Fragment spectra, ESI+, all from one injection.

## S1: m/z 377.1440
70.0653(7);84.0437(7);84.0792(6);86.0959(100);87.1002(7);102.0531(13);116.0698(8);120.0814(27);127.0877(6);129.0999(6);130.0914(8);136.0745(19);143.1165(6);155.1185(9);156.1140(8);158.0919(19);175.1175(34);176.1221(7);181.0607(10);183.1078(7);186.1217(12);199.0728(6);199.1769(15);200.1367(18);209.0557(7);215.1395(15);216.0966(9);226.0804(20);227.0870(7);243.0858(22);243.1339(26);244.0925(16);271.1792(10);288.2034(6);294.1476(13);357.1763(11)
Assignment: [M+H]+ of C17H20N4O6; probably Riboflavin, Cc1cc2nc3c(=O)[nH]c(=O)nc-3n(CC(O)C(O)C(O)CO)c2cc1C or a near isomer. Class: Pteridines and derivatives. Elutes at 3.0 min.
Assigned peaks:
- 244.0925 = C9H14N3O5+ (loss of C8H7NO)
- 243.0858 = C11H15O6+ (loss of C6H6N4)
- 216.0966 = C8H14N3O4+ (loss of C9H7NO2)
- 209.0557 = C9H9N2O4+ (loss of C8H12N2O2)
- 181.0607 = C8H9N2O3+ (loss of C9H12N2O3)
- 158.0919 = C6H12N3O2+
- 155.1185 = C8H15N2O+
- 120.0814 = C8H10N+
- 116.0698 = C5H10NO2+
- 86.0959 = C5H12N+
- 84.0437 = C4H6NO+
- 70.0653 = C4H8N+
Ranked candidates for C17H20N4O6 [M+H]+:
- 0.42 Riboflavin, Cc1cc2nc3c(=O)[nH]c(=O)nc-3n(CC(O)C(O)C(O)CO)c2cc1C
- 0.09 Cc1cc2nc(-c3nnco3)c(=O)n(CC(O)C(O)C(O)CO)c2cc1C
- 0.07 Cc1cc2nc3[nH]c(=O)n(CC(O)C(O)C(O)CO)c(=O)c3nc2cc1C
- 0.05 Cc1cccc2c1nc1c(=O)n(C)c(=O)nc-1n2CC(O)C(O)C(O)CO
- 0.04 Cc1cc2nc3c(=O)[nH]c(=O)[nH]c3nc2cc1CCC(O)C(O)C(O)CO
- 0.33 other

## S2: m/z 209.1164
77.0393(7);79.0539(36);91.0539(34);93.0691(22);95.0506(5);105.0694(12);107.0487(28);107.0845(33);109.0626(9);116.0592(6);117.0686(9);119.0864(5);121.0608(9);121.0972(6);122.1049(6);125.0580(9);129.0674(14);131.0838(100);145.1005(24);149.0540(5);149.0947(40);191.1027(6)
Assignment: Ion formula probably C12H17O3+. This ion alone may not settle the call. Elutes at 3.0 min.
Assigned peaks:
- 145.1005 = C11H13+ (loss of CH2O2 + H2O)
- 107.0845 = C8H11+ (loss of C4H6O3)
- 107.0487 = C7H7O+ (loss of C5H10O2)
- 105.0694 = C8H9+ (loss of C4H8O3)
- 93.0691 = C7H9+ (loss of C5H8O3)
- 91.0539 = C7H7+ (loss of C5H10O3)
- 79.0539 = C6H7+ (loss of C6H10O3)
- 77.0393 = C6H5+ (loss of C6H12O3)

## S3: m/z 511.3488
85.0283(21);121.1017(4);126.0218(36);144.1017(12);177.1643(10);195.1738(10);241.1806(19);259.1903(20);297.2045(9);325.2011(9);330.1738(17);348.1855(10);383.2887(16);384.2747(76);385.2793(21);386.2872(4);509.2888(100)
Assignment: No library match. No confident formula. Low-mass fragments fit 144.1017 C7H14NO2+, 85.0283 C4H5O2+. Elutes at 4.2 min.

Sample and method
Organism or sample type: Acinonyx jubatus
Mass spectrometer: maXis
Method: C18 positive ESI maXis
Health: unhealthy
Material: feces
Treatment: original diet (Special Beef)
Project: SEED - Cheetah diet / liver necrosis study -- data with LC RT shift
